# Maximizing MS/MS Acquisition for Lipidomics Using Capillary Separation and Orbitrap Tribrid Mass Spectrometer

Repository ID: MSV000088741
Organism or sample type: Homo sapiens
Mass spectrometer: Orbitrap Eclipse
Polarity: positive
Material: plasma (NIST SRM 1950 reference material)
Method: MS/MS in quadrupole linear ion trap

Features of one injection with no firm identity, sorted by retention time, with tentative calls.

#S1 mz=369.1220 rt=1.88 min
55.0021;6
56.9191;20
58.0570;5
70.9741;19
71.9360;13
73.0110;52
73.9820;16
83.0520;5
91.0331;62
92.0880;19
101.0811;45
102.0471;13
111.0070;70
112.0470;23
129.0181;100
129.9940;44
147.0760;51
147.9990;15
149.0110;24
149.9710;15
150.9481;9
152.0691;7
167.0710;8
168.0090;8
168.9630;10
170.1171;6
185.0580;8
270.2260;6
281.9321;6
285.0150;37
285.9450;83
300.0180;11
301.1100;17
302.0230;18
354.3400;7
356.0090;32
Unknown.

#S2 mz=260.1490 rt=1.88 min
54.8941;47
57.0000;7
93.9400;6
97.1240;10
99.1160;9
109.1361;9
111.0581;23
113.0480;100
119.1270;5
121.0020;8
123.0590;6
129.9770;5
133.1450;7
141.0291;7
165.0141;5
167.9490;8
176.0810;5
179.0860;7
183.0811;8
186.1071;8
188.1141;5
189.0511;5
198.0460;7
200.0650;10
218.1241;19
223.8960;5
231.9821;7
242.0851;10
Best ion formula, uncertain: C12H22NO5+. A better scan would help confirm this.

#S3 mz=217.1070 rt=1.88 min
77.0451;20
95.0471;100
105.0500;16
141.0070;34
Best ion formula, uncertain: C10H17O5+. Another ion of the same compound would help confirm this. Much of the strong signal is not assigned to this ion.

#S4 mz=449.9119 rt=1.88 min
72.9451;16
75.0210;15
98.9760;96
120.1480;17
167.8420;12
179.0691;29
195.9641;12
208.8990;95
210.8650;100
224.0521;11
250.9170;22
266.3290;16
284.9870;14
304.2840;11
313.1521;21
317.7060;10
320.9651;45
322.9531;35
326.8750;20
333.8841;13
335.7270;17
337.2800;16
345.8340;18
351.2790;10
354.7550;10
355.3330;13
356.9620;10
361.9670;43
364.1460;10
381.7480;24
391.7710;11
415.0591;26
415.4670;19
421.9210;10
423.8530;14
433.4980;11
Likely inorganic or metal-containing ion. (p = 0.65)

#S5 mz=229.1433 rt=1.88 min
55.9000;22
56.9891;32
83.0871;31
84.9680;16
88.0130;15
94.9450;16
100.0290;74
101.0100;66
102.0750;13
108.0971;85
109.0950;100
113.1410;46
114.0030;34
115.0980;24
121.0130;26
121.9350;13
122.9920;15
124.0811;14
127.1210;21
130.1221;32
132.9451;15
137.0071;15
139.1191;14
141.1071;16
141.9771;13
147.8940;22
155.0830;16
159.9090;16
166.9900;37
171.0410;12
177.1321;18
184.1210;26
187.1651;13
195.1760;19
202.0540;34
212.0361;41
Mass differences fit CH3NO to 184.1210.

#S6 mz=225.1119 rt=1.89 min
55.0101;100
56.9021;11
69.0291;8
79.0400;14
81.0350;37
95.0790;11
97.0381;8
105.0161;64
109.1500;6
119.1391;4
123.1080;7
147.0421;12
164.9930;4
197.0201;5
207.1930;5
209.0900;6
Composition C12H17O4+; not identified further. A better scan would help confirm this.

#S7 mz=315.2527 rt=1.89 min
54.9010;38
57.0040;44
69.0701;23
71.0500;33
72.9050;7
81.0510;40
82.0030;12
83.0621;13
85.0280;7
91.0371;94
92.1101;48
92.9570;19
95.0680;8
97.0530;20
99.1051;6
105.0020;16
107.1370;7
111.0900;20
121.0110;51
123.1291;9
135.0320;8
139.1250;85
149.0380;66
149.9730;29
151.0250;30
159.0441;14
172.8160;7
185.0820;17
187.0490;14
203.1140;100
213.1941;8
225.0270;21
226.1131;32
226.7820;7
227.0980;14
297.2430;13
Best ion formula, uncertain: C18H35O4+. Much of the strong signal is not assigned to this ion.

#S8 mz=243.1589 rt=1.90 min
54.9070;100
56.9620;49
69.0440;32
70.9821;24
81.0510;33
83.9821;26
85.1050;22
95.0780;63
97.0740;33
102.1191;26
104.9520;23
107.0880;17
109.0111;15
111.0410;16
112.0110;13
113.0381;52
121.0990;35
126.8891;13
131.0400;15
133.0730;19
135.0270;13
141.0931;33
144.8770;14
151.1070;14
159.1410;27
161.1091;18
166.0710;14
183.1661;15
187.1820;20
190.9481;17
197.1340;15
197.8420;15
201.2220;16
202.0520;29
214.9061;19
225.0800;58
Best ion formula, uncertain: C13H23O4+. Another ion of the same compound would help confirm this. Much of the strong signal is not assigned to this ion.

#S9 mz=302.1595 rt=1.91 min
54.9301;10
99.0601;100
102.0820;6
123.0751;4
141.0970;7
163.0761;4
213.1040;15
Composition C14H24NO6+; not identified further. A better scan would help confirm this. Much of the strong signal is not assigned to this ion.

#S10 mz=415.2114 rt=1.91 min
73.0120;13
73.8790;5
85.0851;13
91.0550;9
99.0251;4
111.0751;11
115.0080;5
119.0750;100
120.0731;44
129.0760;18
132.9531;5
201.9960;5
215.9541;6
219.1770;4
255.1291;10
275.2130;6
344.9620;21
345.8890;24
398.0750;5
Best ion formula, uncertain: C24H31O6+. A better scan would help confirm this. Much of the strong signal is not assigned to this ion.

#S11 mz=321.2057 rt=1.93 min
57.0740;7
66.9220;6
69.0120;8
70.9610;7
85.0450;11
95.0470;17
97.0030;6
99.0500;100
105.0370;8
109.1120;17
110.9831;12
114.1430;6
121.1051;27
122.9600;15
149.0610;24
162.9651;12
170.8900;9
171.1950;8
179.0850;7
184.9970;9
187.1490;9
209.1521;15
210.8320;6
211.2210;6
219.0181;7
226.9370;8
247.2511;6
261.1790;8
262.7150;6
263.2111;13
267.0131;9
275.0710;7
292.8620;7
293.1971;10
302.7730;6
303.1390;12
Best ion formula, uncertain: C19H29O4+. Much of the strong signal is not assigned to this ion.

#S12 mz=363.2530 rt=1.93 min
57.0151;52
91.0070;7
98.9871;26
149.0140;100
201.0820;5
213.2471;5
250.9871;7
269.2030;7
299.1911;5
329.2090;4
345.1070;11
Composition C22H35O4+; not identified further. A better scan would help confirm this.

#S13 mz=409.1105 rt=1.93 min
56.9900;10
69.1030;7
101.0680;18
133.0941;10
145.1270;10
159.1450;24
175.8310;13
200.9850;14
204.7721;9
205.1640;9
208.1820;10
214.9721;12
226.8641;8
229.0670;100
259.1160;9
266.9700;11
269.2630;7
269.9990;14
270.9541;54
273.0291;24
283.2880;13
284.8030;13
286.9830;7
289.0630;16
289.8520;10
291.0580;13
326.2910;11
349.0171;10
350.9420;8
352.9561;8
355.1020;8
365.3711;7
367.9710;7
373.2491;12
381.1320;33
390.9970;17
Best ion formula, uncertain: C17H22NaO10+.

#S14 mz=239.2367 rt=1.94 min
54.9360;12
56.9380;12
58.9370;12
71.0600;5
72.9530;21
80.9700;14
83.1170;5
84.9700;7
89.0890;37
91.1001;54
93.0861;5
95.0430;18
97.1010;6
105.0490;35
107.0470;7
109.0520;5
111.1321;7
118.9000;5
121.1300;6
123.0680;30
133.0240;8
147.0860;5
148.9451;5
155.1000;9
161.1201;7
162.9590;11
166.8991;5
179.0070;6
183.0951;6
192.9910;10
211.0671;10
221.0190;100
No confident match or formula.

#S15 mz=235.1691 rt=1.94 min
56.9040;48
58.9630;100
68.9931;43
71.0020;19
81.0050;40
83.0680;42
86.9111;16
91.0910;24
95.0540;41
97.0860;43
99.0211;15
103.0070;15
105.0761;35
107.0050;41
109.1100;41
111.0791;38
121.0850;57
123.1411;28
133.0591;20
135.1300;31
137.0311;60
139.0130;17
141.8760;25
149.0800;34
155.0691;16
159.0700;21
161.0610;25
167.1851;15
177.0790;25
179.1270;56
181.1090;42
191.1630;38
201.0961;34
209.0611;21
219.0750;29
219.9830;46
Best ion formula, uncertain: C15H23O2+. Much of the strong signal is not assigned to this ion.

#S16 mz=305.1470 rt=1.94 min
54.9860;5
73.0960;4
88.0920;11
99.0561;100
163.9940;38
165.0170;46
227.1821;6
Best ion formula, uncertain: C14H22N2NaO4+. Another ion of the same compound would help confirm this.
